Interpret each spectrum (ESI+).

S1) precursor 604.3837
87.043 10 C4H7O2+
177.127 15 C12H17O+ from *Cc1cc(C)c(O)c(C(C)(C)C)c1
178.130 6
207.100 61 C12H15O3+
208.104 13
263.163 100 C16H23O3+ from *CCOC(=O)CCc1cc(C)c(O)c(C(C)(C)C)c1
264.167 22
475.234 5 C26H35O8+ (C8H19N lost)
604.382 6 C34H54NO8+ (precursor)
Assignment: Likely Cc1cc(CCC(=O)OCCOCCOCCOC(=O)CCc2cc(C)c(O)c(C(C)(C)C)c2)cc(C(C)(C)C)c1O (C34H50O8, [M+NH4]+). Class: Benzene and substituted derivatives. Observed at 7.9 min.
Ranked candidates for C34H50O8 [M+NH4]+: Cc1cc(CCC(=O)OCCOCCOCCOC(=O)CCc2cc(C)c(O)c(C(C)(C)C)c2)cc(C(C)(C)C)c1O: 73%; Cc1cc(O)c(C(C)(C)C)cc1CCC(=O)OCCOCCOCCOC(=O)CCc1cc(C(C)(C)C)c(O)cc1C: 5%; other: 22%

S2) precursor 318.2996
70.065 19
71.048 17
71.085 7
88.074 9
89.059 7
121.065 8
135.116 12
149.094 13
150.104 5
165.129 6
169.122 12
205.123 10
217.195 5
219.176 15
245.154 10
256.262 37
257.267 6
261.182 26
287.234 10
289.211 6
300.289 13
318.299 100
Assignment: Tentative composition C18H40NO3+. Observed at 7.8 min.

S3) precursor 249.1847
67.053 23 C5H7+ (C11H18O2 lost)
91.052 18
98.982 26
102.045 30
117.069 100 C9H9+ (C7H16O2 lost)
118.040 13
133.066 75 C9H9O+ (C7H16O lost)
134.069 13
145.065 20
161.093 10
203.072 5
219.093 17
Assignment: Tentative composition C16H25O2+. Observed at 7.9 min.
Ranked candidates for C16H24O2 [M+H]+: [2-(Dimethoxymethyl)-1-heptenyl]benzene, CCCCCC(=Cc1ccccc1)C(OC)OC: 11%; 2-[(2-heptylphenoxy)methyl]oxirane, CCCCCCCc1ccccc1OCC1CO1: 5%; other: 84%

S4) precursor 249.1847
55.055 20 C4H7+ (C12H18O2 lost)
56.049 36
65.039 52 C5H5+ (C11H20O2 lost)
77.040 12
89.039 17 C7H5+ (C9H20O2 lost)
90.046 27 C7H6+•
91.054 100 C7H7+ (C9H18O2 lost)
103.052 38
115.052 67
117.070 63 C9H9+ (C7H16O2 lost)
118.041 87 C8H6O+•
119.039 12
218.097 10
235.120 18
Assignment: Tentative composition C16H25O2+. Observed at 7.9 min.

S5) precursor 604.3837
57.070 5 C4H9+ from *C(C)(C)C
87.044 25 C4H7O2+
121.064 28 C8H9O+
161.096 25 C11H13O+
162.098 5
163.074 30
177.127 100 C12H17O+ from *Cc1cc(C)c(O)c(C(C)(C)C)c1
178.130 30
219.137 10 C14H19O2+ from *C(=O)CCc1cc(C)c(O)c(C(C)(C)C)c1
Assignment: Likely Cc1cc(CCC(=O)OCCOCCOCCOC(=O)CCc2cc(C)c(O)c(C(C)(C)C)c2)cc(C(C)(C)C)c1O (C34H50O8, [M+NH4]+). Class: Benzene and substituted derivatives. Observed at 8.0 min.
Ranked candidates for C34H50O8 [M+NH4]+: Cc1cc(CCC(=O)OCCOCCOCCOC(=O)CCc2cc(C)c(O)c(C(C)(C)C)c2)cc(C(C)(C)C)c1O: 72%; Cc1cc(CCC(=O)OCCOCCOCCOC(=O)CCc2cc(C)c(O)c(C(C)(C)C)c2)cc(CC(C)C)c1O: 3%; other: 25%

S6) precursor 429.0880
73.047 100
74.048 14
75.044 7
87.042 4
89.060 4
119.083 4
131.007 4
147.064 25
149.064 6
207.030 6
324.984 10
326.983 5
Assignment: Likely siloxane background ion. Observed at 7.9 min.

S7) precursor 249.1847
57.070 8 C4H9+ (C12H16O2 lost)
95.084 6
107.048 5 C7H7O+ (C9H18O lost)
117.069 6
118.077 18 C9H10+•
132.055 4
133.066 6
133.101 4 C10H13+ (C6H12O2 lost)
161.095 100 C11H13O+ (C5H12O lost)
162.100 16
Assignment: Likely formula C16H24O2 ([M+H]+, ion C16H25O2+). Observed at 7.9 min.

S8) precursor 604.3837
73.027 5 C3H5O2+
87.044 38 C4H7O2+
121.064 50 C8H9O+
122.068 4
128.061 4
135.116 4 C10H15+
161.096 41 C11H13O+
162.098 5
163.075 37 C10H11O2+
164.078 11
177.127 100 C12H17O+ from *Cc1cc(C)c(O)c(C(C)(C)C)c1
178.130 14
189.090 5 C12H13O2+
219.137 23 C14H19O2+ from *C(=O)CCc1cc(C)c(O)c(C(C)(C)C)c1
220.138 6
Assignment: Likely Cc1cc(CCC(=O)OCCOCCOCCOC(=O)CCc2cc(C)c(O)c(C(C)(C)C)c2)cc(C(C)(C)C)c1O (C34H50O8, [M+NH4]+). Class: Benzene and substituted derivatives. Observed at 8.0 min.
Ranked candidates for C34H50O8 [M+NH4]+: Cc1cc(CCC(=O)OCCOCCOCCOC(=O)CCc2cc(C)c(O)c(C(C)(C)C)c2)cc(C(C)(C)C)c1O: 71%; Cc1cc(CCC(=O)OCCOCCOCCOC(=O)CCc2cc(C)c(O)c(C(C)(C)C)c2)cc(CC(C)C)c1O: 3%; other: 26%

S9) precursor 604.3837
87.044 19 C4H7O2+
121.064 15
135.079 7
147.080 5 C10H11O+
161.097 24 C11H13O+
163.075 24 C10H11O2+
164.077 7
177.127 100 C12H17O+
178.130 12
219.136 10
Assignment: [M+NH4]+ of C34H50O8; a weak lead is Cc1cc(CCC(=O)OCCOCCOCCOC(=O)CCc2cc(C)c(O)c(C(C)(C)C)c2)cc(C(C)(C)C)c1O or something close to it. This scan alone may not settle the call. Observed at 7.9 min.
Ranked candidates for C34H50O8 [M+NH4]+: Cc1cc(CCC(=O)OCCOCCOCCOC(=O)CCc2cc(C)c(O)c(C(C)(C)C)c2)cc(C(C)(C)C)c1O: 38%; other: 62%

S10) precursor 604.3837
87.044 41 C4H7O2+
88.046 6
89.059 6
121.065 21 C8H9O+
163.076 13 C10H11O2+
177.127 100 C12H17O+ from *Cc1cc(C)c(O)c(C(C)(C)C)c1
178.130 20
189.090 5
207.101 18 C12H15O3+
219.136 15
263.162 6
Assignment: Likely Cc1cc(CCC(=O)OCCOCCOCCOC(=O)CCc2cc(C)c(O)c(C(C)(C)C)c2)cc(C(C)(C)C)c1O (C34H50O8, [M+NH4]+). Class: Benzene and substituted derivatives. Observed at 7.9 min.
Ranked candidates for C34H50O8 [M+NH4]+: Cc1cc(CCC(=O)OCCOCCOCCOC(=O)CCc2cc(C)c(O)c(C(C)(C)C)c2)cc(C(C)(C)C)c1O: 83%; other: 17%

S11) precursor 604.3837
60.055 4
87.044 40 C4H7O2+
121.065 5 C8H9O+
161.096 6 C11H13O+
163.076 11 C10H11O2+
177.127 100 C12H17O+ from *Cc1cc(C)c(O)c(C(C)(C)C)c1
178.131 11
207.102 26 C12H15O3+
219.135 9
263.165 9 C16H23O3+ from *CCOC(=O)CCc1cc(C)c(O)c(C(C)(C)C)c1
Assignment: Likely Cc1cc(CCC(=O)OCCOCCOCCOC(=O)CCc2cc(C)c(O)c(C(C)(C)C)c2)cc(C(C)(C)C)c1O (C34H50O8, [M+NH4]+). Class: Benzene and substituted derivatives. Observed at 7.9 min.
Ranked candidates for C34H50O8 [M+NH4]+: Cc1cc(CCC(=O)OCCOCCOCCOC(=O)CCc2cc(C)c(O)c(C(C)(C)C)c2)cc(C(C)(C)C)c1O: 84%; other: 16%

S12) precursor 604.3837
87.044 10 C4H7O2+
88.046 5
89.058 4
122.068 4
165.079 4
177.126 16
207.101 65 C12H15O3+
208.103 21
263.163 100 C16H23O3+ from *CCOC(=O)CCc1cc(C)c(O)c(C(C)(C)C)c1
264.166 20
475.234 16 C26H35O8+ (C8H19N lost)
476.232 5
531.297 4 C30H43O8+ (C4H11N lost)
604.382 12 C34H54NO8+ (precursor)
Assignment: Likely Cc1cc(CCC(=O)OCCOCCOCCOC(=O)CCc2cc(C)c(O)c(C(C)(C)C)c2)cc(C(C)(C)C)c1O (C34H50O8, [M+NH4]+). Class: Benzene and substituted derivatives. Observed at 8.0 min.
Ranked candidates for C34H50O8 [M+NH4]+: Cc1cc(CCC(=O)OCCOCCOCCOC(=O)CCc2cc(C)c(O)c(C(C)(C)C)c2)cc(C(C)(C)C)c1O: 73%; Cc1cc(O)c(C(C)(C)C)cc1CCC(=O)OCCOCCOCCOC(=O)CCc1cc(C(C)(C)C)c(O)cc1C: 5%; other: 22%

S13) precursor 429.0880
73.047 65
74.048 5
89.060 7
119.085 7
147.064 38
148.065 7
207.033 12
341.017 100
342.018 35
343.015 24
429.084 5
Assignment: Likely siloxane background ion. Observed at 7.9 min.

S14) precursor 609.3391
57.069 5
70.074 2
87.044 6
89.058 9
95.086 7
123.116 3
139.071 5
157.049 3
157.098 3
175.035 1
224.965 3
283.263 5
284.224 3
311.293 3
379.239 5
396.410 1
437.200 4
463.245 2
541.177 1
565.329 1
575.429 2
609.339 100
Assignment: Tentative composition C34H50NaO8+. This scan alone may not settle the call. Observed at 8.0 min.

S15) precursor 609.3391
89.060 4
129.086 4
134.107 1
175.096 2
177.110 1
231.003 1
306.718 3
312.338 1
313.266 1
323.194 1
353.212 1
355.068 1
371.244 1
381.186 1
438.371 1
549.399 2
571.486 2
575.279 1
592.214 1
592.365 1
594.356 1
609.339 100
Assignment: Tentative composition C34H50NaO8+. This scan alone may not settle the call. Observed at 8.0 min.

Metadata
Organism or sample type: Tunicata
MS platform: 6545 Q-TOF LC/MS
Preparation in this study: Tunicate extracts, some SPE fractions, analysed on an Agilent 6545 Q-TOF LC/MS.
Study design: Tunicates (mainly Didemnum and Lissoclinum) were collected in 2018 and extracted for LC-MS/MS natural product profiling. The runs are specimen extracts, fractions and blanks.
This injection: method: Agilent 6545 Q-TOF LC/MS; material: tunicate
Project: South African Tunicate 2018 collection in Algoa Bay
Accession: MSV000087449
